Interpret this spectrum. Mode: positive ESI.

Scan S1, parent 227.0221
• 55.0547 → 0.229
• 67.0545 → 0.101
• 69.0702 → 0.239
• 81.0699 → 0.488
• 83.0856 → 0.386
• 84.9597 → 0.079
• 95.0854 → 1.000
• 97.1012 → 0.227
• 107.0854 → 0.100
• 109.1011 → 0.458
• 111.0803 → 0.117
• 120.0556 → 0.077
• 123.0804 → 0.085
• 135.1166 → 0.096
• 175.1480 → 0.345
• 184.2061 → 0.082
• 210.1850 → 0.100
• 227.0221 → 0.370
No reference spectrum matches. No formula scored well. Low-mass fragments fit 69.0702 C5H9+, 67.0545 C5H7+, 55.0547 C4H7+. Elutes at 4.7 min.

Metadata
Acquired on: Q Exactive
Study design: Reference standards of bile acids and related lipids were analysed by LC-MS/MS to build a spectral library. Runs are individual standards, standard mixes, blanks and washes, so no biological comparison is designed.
Run type: standard
Material: cholic acid conjugated with Phe
Method: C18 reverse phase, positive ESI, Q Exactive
Title: ONR Primary Bile acids
